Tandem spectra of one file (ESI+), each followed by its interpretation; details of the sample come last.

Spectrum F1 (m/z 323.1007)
strong, 50-100%: 277.094 [C10H18N2O5P+ loss of CH2O2]
medium, 15-50%: 207.055 251.078 [C8H16N2O5P+ loss of C3H4O2]
weak, 0-15%: 163.026 [C4H8N2O3P+] 171.110 187.026 [C6H8N2O3P+] 189.043 [C6H10N2O3P+] 192.996 195.119 207.122 225.067 233.067 269.875 275.020 275.093 278.093 287.202 287.261 295.106 [C10H20N2O6P+ loss of CO] 295.875 321.151 323.098 [precursor]
-> [M+H]+ of C11H19N2O7P; best candidate, uncertain: CC(C)(C)c1onc(OCP(=O)(O)O)c1CC(N)C(=O)O. This scan alone may not settle the call. Observed at 2.3 min.
Structure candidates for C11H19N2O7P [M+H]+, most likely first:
- CC(C)(C)c1onc(OCP(=O)(O)O)c1CC(N)C(=O)O (66%)
- not listed (34%)

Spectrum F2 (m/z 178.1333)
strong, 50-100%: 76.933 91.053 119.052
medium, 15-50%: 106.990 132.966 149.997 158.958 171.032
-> Best ion formula, uncertain: C10H16N3+. Observed at 1.8 min.

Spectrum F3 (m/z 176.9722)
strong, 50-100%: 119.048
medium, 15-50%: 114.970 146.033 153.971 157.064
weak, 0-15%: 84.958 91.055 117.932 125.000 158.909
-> Best ion formula, uncertain: CH7O6P2+. This scan alone may not settle the call. Some main peaks are unassigned, so the spectrum may be mixed. Observed at 1.2 min.

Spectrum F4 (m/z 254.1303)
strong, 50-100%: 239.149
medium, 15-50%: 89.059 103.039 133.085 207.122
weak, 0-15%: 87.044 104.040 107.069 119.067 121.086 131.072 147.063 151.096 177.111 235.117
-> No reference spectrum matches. No confident formula. Observed at 2.3 min.

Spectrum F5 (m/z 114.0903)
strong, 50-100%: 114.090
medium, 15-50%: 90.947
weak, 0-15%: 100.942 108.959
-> Reads as inorganic or metal-containing ion. This scan alone may not settle the call. Observed at 2.2 min.

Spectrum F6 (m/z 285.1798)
strong, 50-100%: 89.059 133.085
medium, 15-50%: 134.089 177.110 178.117 283.174
weak, 0-15%: 87.044 [C4H7O2+] 90.063 107.067 195.120 196.125 215.055 221.138 239.148 285.176
-> Best ion formula, uncertain: C14H25N2O4+. This ion alone may not settle the call. Observed at 2.4 min.

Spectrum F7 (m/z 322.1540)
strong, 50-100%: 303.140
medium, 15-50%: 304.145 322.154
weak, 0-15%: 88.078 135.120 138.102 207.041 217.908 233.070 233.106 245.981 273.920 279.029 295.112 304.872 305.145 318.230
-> Best ion formula, uncertain: C19H20N3O2+. This scan alone may not settle the call. Observed at 2.3 min.

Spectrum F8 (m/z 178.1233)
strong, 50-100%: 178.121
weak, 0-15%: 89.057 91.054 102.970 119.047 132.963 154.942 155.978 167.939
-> Composition C11H16NO+; not identified further. This scan alone may not settle the call. Observed at 2.0 min.

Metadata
Organism or sample type: Homo sapiens
Acquired on: maXis
Study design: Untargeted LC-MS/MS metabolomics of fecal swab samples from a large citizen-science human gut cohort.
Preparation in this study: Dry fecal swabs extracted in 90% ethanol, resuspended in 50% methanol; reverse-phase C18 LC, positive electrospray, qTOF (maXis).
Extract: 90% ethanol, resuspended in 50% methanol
Material: feces
Project: AmericanGut3K dataset
MassIVE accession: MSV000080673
